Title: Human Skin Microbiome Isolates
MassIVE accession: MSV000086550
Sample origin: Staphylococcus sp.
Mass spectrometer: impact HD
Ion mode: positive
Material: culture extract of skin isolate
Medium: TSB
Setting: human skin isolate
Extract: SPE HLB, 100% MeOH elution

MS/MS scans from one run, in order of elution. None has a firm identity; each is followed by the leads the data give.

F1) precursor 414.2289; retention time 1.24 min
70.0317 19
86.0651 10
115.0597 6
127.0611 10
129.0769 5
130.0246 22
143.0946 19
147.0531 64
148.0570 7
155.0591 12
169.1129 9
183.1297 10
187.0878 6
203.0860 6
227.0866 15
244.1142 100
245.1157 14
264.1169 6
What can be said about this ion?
Reads as magnesium adduct ion (MgC18H36N3O4S+).

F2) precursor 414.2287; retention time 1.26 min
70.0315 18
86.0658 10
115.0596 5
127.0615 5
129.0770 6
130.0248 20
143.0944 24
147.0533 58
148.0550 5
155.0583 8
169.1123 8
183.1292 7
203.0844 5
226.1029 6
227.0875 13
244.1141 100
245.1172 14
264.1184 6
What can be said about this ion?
Reads as magnesium adduct ion (MgC18H36N3O4S+).

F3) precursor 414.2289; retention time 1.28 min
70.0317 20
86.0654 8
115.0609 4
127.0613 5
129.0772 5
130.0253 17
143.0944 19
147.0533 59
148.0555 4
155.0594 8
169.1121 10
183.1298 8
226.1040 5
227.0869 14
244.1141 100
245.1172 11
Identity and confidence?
Reads as magnesium adduct ion (MgC18H36N3O4S+).

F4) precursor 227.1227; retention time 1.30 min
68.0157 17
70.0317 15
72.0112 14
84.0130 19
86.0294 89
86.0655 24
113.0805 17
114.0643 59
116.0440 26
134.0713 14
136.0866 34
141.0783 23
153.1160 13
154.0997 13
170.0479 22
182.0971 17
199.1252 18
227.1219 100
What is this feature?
The ion at 114.0643 would be the monomer if this is a proton-bound dimer. No formula scored well. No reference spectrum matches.

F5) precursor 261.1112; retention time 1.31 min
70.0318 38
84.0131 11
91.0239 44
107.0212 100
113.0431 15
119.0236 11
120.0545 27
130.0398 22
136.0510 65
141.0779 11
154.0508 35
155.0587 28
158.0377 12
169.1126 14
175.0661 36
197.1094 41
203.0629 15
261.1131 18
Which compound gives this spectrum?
Fragments with one fitting formula: 130.0398 C7H4N3+. No formula scored well. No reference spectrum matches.

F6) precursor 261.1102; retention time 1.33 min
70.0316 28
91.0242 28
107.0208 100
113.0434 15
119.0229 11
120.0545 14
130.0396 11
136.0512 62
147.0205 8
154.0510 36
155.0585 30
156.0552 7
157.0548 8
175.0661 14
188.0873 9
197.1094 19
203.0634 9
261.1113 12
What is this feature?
Fragments with one fitting formula: 156.0552 C9H6N3+, 130.0396 C7H4N3+. No formula scored well. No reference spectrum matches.

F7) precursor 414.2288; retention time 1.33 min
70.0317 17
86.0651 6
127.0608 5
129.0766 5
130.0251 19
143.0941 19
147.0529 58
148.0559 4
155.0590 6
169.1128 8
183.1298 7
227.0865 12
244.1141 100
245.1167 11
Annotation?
Reads as magnesium adduct ion (MgC18H36N3O4S+).

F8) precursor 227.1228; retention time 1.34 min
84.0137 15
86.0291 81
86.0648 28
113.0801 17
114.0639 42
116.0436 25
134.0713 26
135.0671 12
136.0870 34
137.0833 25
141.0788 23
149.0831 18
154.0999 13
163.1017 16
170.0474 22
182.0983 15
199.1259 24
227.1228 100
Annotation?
The ion at 114.0639 would be the monomer if this is a proton-bound dimer. No formula scored well. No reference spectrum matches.

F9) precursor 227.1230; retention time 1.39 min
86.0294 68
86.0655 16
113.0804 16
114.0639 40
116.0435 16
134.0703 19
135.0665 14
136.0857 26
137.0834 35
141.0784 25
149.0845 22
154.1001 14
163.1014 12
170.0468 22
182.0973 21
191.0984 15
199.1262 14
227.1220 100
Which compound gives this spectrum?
The ion at 114.0639 would be the monomer if this is a proton-bound dimer. No formula scored well. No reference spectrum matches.

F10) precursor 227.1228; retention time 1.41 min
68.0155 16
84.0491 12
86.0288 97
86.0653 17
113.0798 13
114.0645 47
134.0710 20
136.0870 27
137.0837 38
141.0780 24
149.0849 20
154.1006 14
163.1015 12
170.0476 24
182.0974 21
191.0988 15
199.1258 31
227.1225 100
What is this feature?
No formula scored well. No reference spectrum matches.

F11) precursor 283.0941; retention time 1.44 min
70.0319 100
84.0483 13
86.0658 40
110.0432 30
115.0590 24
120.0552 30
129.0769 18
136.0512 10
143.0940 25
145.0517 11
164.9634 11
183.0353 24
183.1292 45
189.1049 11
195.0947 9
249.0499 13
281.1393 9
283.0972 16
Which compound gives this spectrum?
Fragments with one fitting formula: 120.0552 C6H6N3+. No formula scored well. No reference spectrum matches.

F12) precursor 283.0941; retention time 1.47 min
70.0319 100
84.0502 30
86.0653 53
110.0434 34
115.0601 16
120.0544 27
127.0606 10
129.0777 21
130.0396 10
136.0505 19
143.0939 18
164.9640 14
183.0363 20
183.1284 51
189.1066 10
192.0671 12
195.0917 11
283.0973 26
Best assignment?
Fragments with one fitting formula: 130.0396 C7H4N3+. No formula scored well. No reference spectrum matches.

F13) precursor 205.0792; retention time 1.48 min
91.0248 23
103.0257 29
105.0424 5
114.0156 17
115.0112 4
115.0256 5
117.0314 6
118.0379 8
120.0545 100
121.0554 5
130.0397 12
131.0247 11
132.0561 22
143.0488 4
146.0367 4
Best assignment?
Neutral losses: C3H9NO2 to 114.0156. No formula scored well. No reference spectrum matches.

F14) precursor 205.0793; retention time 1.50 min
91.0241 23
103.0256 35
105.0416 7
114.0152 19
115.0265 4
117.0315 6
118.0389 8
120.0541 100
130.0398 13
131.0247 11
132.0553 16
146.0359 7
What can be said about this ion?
Neutral losses: C3H9NO2 to 114.0152. No formula scored well. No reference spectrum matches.

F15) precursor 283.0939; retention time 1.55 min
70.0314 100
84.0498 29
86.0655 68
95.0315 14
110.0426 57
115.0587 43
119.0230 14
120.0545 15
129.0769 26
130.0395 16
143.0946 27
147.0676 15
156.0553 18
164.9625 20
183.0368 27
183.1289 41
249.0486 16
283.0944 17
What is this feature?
Fragments with one fitting formula: 156.0553 C9H6N3+, 130.0395 C7H4N3+. No formula scored well. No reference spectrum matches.
